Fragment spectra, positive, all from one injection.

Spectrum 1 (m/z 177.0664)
Small [up to 10%]:
165.0728, 136.0907, 118.0279, 107.0857
Large [over 10%]:
147.0272, 146.0245, 90.0352 [C6H4N+ (loss of C3H5NO2)]
-> Tentatively 3-methyl-1H-quinazoline-2,4-dione, Cn1c(=O)[nH]c2ccccc2c1=O (C9H8N2O2, [M+H]+). Eluted at 215 s.
Ranked candidates for C9H8N2O2 [M+H]+: 3-methyl-1H-quinazoline-2,4-dione, Cn1c(=O)[nH]c2ccccc2c1=O: 0.63; other: 0.37

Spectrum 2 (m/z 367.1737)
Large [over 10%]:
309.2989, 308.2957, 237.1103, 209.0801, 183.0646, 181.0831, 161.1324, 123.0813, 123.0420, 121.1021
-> Ion formula probably C17H28NaO7+. The call may need more than this one scan. Eluted at 370 s.

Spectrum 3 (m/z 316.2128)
Small [up to 10%]:
160.0690, 105.0332 [C7H5O+]
Large [over 10%]:
316.2161 [C16H30NO5+ (precursor)], 217.1272, 216.1245 [C10H18NO4+], 176.0915 [C7H14NO4+], 159.0669 [C7H11O4+], 149.0607 [C9H9O2+], 115.0389 [C5H7O3+], 99.0458
-> [M+H]+ of C16H29NO5; a weak lead is COC(=O)CCC(=O)OCCN1C(C)(C)CC(O)CC1(C)C or something close to it. Eluted at 97 s.
Ranked candidates for C16H29NO5 [M+H]+: COC(=O)CCC(=O)OCCN1C(C)(C)CC(O)CC1(C)C: 0.41; C=C(CC(=O)OC)OOCCN1C(C)(C)CC(O)CC1(C)C: 0.07; COC(=O)CCC(=O)OCCN1C(C)(C)CCC(O)C1(C)C: 0.05; other: 0.47

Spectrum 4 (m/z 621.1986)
Large [over 10%]:
558.0167, 540.0045, 477.9888, 475.9965, 393.9718, 312.1068, 311.1039 [C17H15N2O4+], 252.0674 [C15H10NO3+], 177.0667 [C9H9N2O2+], 146.0242
-> Ion formula probably C34H29N4O8+. Eluted at 186 s.

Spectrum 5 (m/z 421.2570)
Large [over 10%]:
421.2578 [C22H38NaO6+ (precursor)], 361.2380, 309.1315 [C14H22NaO6+], 249.1126 [C12H18NaO4+], 227.1288 [C12H19O4+], 171.0666 [C8H11O4+], 154.0587, 153.0554 [C8H9O3+], 135.0448 [C8H7O2+], 125.0602 [C7H9O2+]
-> Ion formula probably C22H38NaO6+. Eluted at 367 s.

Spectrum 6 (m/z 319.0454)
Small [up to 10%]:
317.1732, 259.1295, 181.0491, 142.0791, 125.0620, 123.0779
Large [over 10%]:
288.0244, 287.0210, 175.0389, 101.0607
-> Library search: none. No formula scored well. Mass differences fit CH4O to 287.0210. Fragments with one fitting formula: 101.0607 C5H9O2+. Eluted at 233 s.

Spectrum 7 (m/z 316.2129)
Small [up to 10%]:
137.1001, 128.1060, 119.0861 [C9H11+], 84.0851
Large [over 10%]:
316.2111 [C16H30NO5+ (precursor)], 149.0611 [C9H9O2+], 123.1165 [C9H15+], 115.0407 [C5H7O3+], 105.0340 [C7H5O+], 102.0921 [C5H12NO+]
-> Likely formula C16H29NO5 ([M+H]+, ion C16H30NO5+). Eluted at 133 s.
Ranked candidates for C16H29NO5 [M+H]+: COC(=O)CCC(=O)OCCN1C(C)(C)CC(O)CC1(C)C: 0.21; COC(=O)CCC(=O)OC1CC(C)(C)N(CCO)C(C)(C)C1 (in silico): 0.06; other: 0.73

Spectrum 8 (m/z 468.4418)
Small [up to 10%]:
370.3583, 329.3274, 123.1174 [C9H15+]
Large [over 10%]:
468.4421 [C29H58NO3+ (precursor)], 369.3574, 368.3540 [C23H46NO2+], 328.3224 [C20H42NO2+], 312.2979, 311.2959 [C20H39O2+], 102.0917 [C5H12NO+]
-> [M+H]+ of C29H57NO3; a weak lead is CCCCCCCCCCCCCCCCCC(=O)OCCN1C(C)(C)CC(O)CC1(C)C or something close to it. Class: Fatty Acyls. Eluted at 333 s.
Ranked candidates for C29H57NO3 [M+H]+: CCCCCCCCCCCCCCCCCC(=O)OCCN1C(C)(C)CC(O)CC1(C)C: 0.63; other: 0.37

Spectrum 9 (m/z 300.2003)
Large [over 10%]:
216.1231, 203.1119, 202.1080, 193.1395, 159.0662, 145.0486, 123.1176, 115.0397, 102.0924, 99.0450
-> Likely magnesium adduct ion: MgC12H31NO4Na+. Eluted at 158 s.

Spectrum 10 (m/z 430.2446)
Small [up to 10%]:
430.2463 [C21H36NO8+ (precursor)], 242.1406 [C12H20NO4+], 102.0922 [C5H12NO+], 99.0442 [C5H7O2+], 84.0817
Large [over 10%]:
217.1273, 216.1240 [C10H18NO4+], 159.0658 [C7H11O4+], 123.1172 [C9H15+], 115.0393 [C5H7O3+]
-> Likely COC(=O)CCC(=O)OCCN1C(C)(C)CC(OC(=O)CCC(=O)OC)CC1(C)C (C21H35NO8, [M+H]+). Eluted at 178 s.
Ranked candidates for C21H35NO8 [M+H]+: COC(=O)CCC(=O)OCCN1C(C)(C)CC(OC(=O)CCC(=O)OC)CC1(C)C: 0.78; other: 0.22

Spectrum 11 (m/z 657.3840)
Large [over 10%]:
293.1776 [C17H25O4+], 283.1924 [C16H27O4+], 265.1831, 256.2005, 255.1965 [C15H27O3+], 247.1712 [C16H23O2+], 237.1854 [C15H25O2+], 210.1937, 209.1898 [C14H25O+], 146.0247
-> Ion formula probably C34H57O12+. This scan alone may not settle the call. Eluted at 280 s.
Ranked candidates for C17H28O6 [2M+H]+: CCCCCCCCCCC(C(=O)O)C1(C(=O)O)CCC(=O)O1: 0.30; 2-decyl-2-(5-oxooxolan-2-yl)propanedioic acid, CCCCCCCCCCC(C(=O)O)(C(=O)O)C1CCC(=O)O1: 0.03; other: 0.67

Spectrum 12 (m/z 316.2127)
Small [up to 10%]:
217.1291, 123.1174 [C9H15+], 105.0333 [C7H5O+]
Large [over 10%]:
316.2137 [C16H30NO5+ (precursor)], 216.1241 [C10H18NO4+], 176.0925 [C7H14NO4+], 159.0660 [C7H11O4+], 149.0608 [C9H9O2+], 115.0394 [C5H7O3+], 99.0446 [C5H7O2+]
-> Tentatively COC(=O)CCC(=O)OCCN1C(C)(C)CC(O)CC1(C)C (C16H29NO5, [M+H]+). Eluted at 95 s.
Ranked candidates for C16H29NO5 [M+H]+: COC(=O)CCC(=O)OCCN1C(C)(C)CC(O)CC1(C)C: 0.50; C=C(CC(=O)OC)OOCCN1C(C)(C)CC(O)CC1(C)C: 0.06; COC(=O)CCC(=O)OCCN1C(C)(C)CCC(O)C1(C)C: 0.03; other: 0.41

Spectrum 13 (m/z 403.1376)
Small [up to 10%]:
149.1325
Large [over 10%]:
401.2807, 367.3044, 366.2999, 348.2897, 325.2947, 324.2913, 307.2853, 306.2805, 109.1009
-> Ion formula probably C19H24NaO8+. This scan alone may not settle the call. Some main peaks are unassigned, so the spectrum may be mixed. Eluted at 241 s.

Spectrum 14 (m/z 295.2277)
Large [over 10%]:
277.2179 [C18H29O2+ (loss of H2O)], 165.1287 [C11H17O+], 161.1326 [C12H17+], 151.1122 [C10H15O+], 133.1015 [C10H13+], 107.0863 [C8H11+], 105.0700 [C8H9+], 95.0500 [C6H7O+], 93.0703 [C7H9+], 81.0346 [C5H5O+]
-> A weak lead: FA 18:3;O, C18H30O3, [M+H]+. Eluted at 316 s.

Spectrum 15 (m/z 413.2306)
Small [up to 10%]:
296.1393
Large [over 10%]:
413.2309 [C23H34NaO5+ (precursor)], 312.1663, 311.1627 [C18H24NaO3+]
-> Tentatively Mevastatin, CCC(C)C(=O)OC1CCC=C2C=CC(C)C(CCC3CC(O)CC(=O)O3)C21 (C23H34O5, [M+Na]+). Class: Lactones. Eluted at 294 s.
Ranked candidates for C23H34O5 [M+Na]+: Mevastatin, CCC(C)C(=O)OC1CCC=C2C=CC(C)C(CCC3CC(O)CC(=O)O3)C21: 0.63; CCC(C)C(=O)OC1CC(C)C=C2C=CCC(CCC3CC(O)CC(=O)O3)C21: 0.14; CCC(C)C(=O)OC1CC(C)C=C2C=CC(C)C(CC3CC(O)CC(=O)O3)C21: 0.07; CCC(C)C(=O)OC12CCC(O)C=C1C=CC(C)C2CCC1CCCC(=O)O1: 0.03; other: 0.13

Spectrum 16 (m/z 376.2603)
Small [up to 10%]:
303.1937, 210.1334
Large [over 10%]:
376.2616 [C21H34N3O3+ (precursor)], 302.1886 [C17H24N3O2+ (loss of C4H10O)], 293.1874 [C16H25N2O3+ (loss of C5H9N)], 292.2039 [C16H26N3O2+ (loss of C5H8O)], 275.1752 [C16H23N2O2+], 218.1310, 209.1289 [C11H17N2O2+], 123.0807 [C8H11O+]
-> Tentatively CC(C)(C)C(=O)Nc1cc(NC(=O)C(C)(C)C)cc(NC(=O)C(C)(C)C)c1 (C21H33N3O3, [M+H]+). Class: Benzene and substituted derivatives. Eluted at 268 s.
Ranked candidates for C21H33N3O3 [M+H]+: CC(C)(C)C(=O)Nc1cc(NC(=O)C(C)(C)C)cc(NC(=O)C(C)(C)C)c1: 0.66; other: 0.34

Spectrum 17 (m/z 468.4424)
Small [up to 10%]:
370.3609, 209.0795, 123.0801 [C8H11O+]
Large [over 10%]:
468.4438 [C29H58NO3+ (precursor)], 369.3580, 368.3535 [C23H46NO2+], 328.3227 [C20H42NO2+], 312.2989, 311.2965 [C20H39O2+], 102.0922 [C5H12NO+]
-> [M+H]+ of C29H57NO3; a weak lead is CCCCCCCCCCCCCCCCCC(=O)OCCN1C(C)(C)CC(O)CC1(C)C or something close to it. Class: Fatty Acyls. Eluted at 335 s.
Ranked candidates for C29H57NO3 [M+H]+: CCCCCCCCCCCCCCCCCC(=O)OCCN1C(C)(C)CC(O)CC1(C)C: 0.61; other: 0.39

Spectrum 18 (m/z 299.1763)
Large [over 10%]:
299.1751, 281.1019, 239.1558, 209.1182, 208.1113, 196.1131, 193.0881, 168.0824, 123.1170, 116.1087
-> The ion is C18H23N2O2+. Eluted at 167 s.

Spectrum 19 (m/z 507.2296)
Large [over 10%]:
439.1643 [C27H23N2O4+ (loss of C5H8)], 438.1575 [C27H22N2O4+•], 384.1119 [C23H16N2O4+•], 383.1034 [C23H15N2O4+], 372.1051, 371.1020 [C22H15N2O4+], 355.1104 [C22H15N2O3+], 343.1059, 337.2747, 327.1120 [C21H15N2O2+]
-> Ion formula probably C32H31N2O4+. This scan alone may not settle the call. Eluted at 309 s.
Ranked candidates for C32H30N2O4 [M+H]+: Asterriquinone, C=CC(C)(C)n1cc(C2=C(O)C(=O)C(c3cn(C(C)(C)C=C)c4ccccc34)=C(O)C2=O)c2ccccc21: 0.07; Demethylasterriquinone B1, C=CC(C)(C)c1[nH]c2ccccc2c1C1=C(O)C(=O)C(c2c[nH]c3c(CC=C(C)C)cccc23)=C(O)C1=O: 0.05; other: 0.88

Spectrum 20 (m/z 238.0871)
Small [up to 10%]:
191.0728 [C14H9N+•], 190.0658 [C14H8N+ (loss of CH4O2)], 166.0750, 123.0801
Large [over 10%]:
238.0875 [C15H12NO2+ (precursor)], 220.0759 [C15H10NO+ (loss of H2O)], 193.0857, 192.0808 [C14H10N+ (loss of CH2O2)], 165.0713 [C13H9+ (loss of C2H3NO2)], 132.0453 [C8H6NO+]
-> Tentatively Viridicatin, Oc1nc2ccccc2c(-c2ccccc2)c1O (C15H11NO2, [M+H]+). Class: Quinolines and derivatives. Eluted at 248 s.
Ranked candidates for C15H11NO2 [M+H]+: Viridicatin, Oc1nc2ccccc2c(-c2ccccc2)c1O: 0.64; 5-hydroxy-3-phenyl-1H-quinolin-2-one, O=c1[nH]c2cccc(O)c2cc1-c1ccccc1: 0.08; 3-hydroxy-2-phenyl-1H-quinolin-4-one, O=c1c(O)c(-c2ccccc2)[nH]c2ccccc12: 0.04; other: 0.24

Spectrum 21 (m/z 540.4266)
Small [up to 10%]:
366.3405 [C23H44NO2+], 284.2699, 209.0786, 123.0425
Large [over 10%]:
540.4262 [C31H58NO6+ (precursor)], 341.3260, 340.3220 [C21H42NO2+], 283.2640 [C18H35O2+], 123.1174 [C9H15+], 102.0922 [C5H12NO+]
-> Likely formula C31H57NO6 ([M+H]+, ion C31H58NO6+). Class: Fatty Acyls. Eluted at 320 s.
Ranked candidates for C31H57NO6 [M+H]+: CCCCCCCCCCCCCCCC(=O)OCCN1C(C)(C)CC(OC(=O)CCC(=O)O)CC1(C)C (in silico): 0.23; other: 0.77

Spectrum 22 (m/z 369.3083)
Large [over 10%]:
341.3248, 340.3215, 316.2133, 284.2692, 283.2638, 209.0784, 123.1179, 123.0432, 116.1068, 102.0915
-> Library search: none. No formula scored well. Fragments with one fitting formula: 123.1179 C9H15+. Eluted at 306 s.

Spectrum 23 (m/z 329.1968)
Large [over 10%]:
219.1769 [C15H23O+], 210.1966, 209.1896 [C14H25O+], 191.1787, 181.1068 [C7H17O5+], 149.1324 [C11H17+], 135.1176 [C10H15+], 123.0824, 121.1022 [C9H13+], 97.0661 [C6H9O+]
-> Likely CCCCCCCCCCC(C(=O)O)C1(C(=O)O)CCC(=O)O1 or a close isomer (C17H28O6, [M+H]+). Eluted at 281 s.
Ranked candidates for C17H28O6 [M+H]+: CCCCCCCCCCC(C(=O)O)C1(C(=O)O)CCC(=O)O1: 0.83; other: 0.17

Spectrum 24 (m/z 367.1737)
Large [over 10%]:
365.1965, 237.1103 [C11H18NaO4+], 223.0931, 209.0810, 193.0865 [C11H13O3+], 183.0654 [C9H11O4+], 181.0834 [C8H14NaO3+], 137.0585, 123.0423, 121.1007 [C9H13+]
-> Ion formula probably C17H28NaO7+. The call may need more than this one scan. Eluted at 368 s.

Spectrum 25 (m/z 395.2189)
Small [up to 10%]:
278.1297
Large [over 10%]:
395.2204 [C23H32NaO4+ (precursor)], 294.1547, 293.1524 [C18H22NaO2+]
-> Ion formula probably C23H32NaO4+. This scan alone may not settle the call. Eluted at 324 s.

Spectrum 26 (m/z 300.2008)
Large [over 10%]:
216.1242 [C10H18NO4+ (loss of C2H12O3)], 203.1107, 202.1077 [C9H16NO4+ (loss of C3H14O3)], 193.1403, 159.0665 [C7H11O4+], 145.0496 [C6H9O4+], 143.0955, 123.1174 [C9H15+], 102.0923, 84.0810
-> Ion formula probably C12H30NO7+. The call may need more than this one scan. Eluted at 155 s.

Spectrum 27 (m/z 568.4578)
Small [up to 10%]:
394.3688 [C25H48NO2+], 370.3605, 312.2998, 102.0922 [C5H12NO+]
Large [over 10%]:
568.4575 [C33H62NO6+ (precursor)], 369.3563, 368.3532 [C23H46NO2+], 311.2952 [C20H39O2+], 123.1174 [C9H15+]
-> Likely formula C33H61NO6 ([M+H]+, ion C33H62NO6+). Eluted at 337 s.
Ranked candidates for C33H61NO6 [M+H]+: CCCCCCCCCCCCCCCCCC(=O)OCCN1C(C)(C)CC(OC(=O)CCC(=O)O)CC1(C)C (in silico): 0.21; other: 0.79

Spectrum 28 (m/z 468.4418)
Small [up to 10%]:
329.3259, 123.1173, 85.0657
Large [over 10%]:
468.4417 [C29H58NO3+ (precursor)], 369.3568, 368.3532 [C23H46NO2+], 328.3228 [C20H42NO2+], 312.2990, 311.2953 [C20H39O2+], 102.0918 [C5H12NO+]
-> [M+H]+ of C29H57NO3; a weak lead is CCCCCCCCCCCCCCCCCC(=O)OCCN1C(C)(C)CC(O)CC1(C)C or something close to it. Class: Fatty Acyls. Eluted at 331 s.
Ranked candidates for C29H57NO3 [M+H]+: CCCCCCCCCCCCCCCCCC(=O)OCCN1C(C)(C)CC(O)CC1(C)C: 0.63; other: 0.37

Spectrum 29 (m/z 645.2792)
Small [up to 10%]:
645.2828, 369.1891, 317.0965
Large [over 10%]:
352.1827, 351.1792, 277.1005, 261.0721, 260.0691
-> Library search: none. Ranked ion formulas (unconfirmed): C34H42N2NaO9+ 0.09. Eluted at 321 s.

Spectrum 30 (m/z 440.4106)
Large [over 10%]:
440.4078 [C27H54NO3+ (precursor)], 341.3258, 340.3210 [C21H42NO2+], 325.1606, 300.2905 [C18H38NO2+], 284.2640, 283.2639 [C18H35O2+], 237.1112, 123.0419, 102.0915 [C5H12NO+]
-> Ion formula probably C27H54NO3+. Eluted at 317 s.

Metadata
Sample origin: PlenodomusMeliloti
MS platform: impact HD
Preparation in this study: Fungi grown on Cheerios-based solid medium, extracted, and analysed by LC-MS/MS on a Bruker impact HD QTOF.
Material: fungal culture extract
Medium: Cheerios-based medium
Dataset: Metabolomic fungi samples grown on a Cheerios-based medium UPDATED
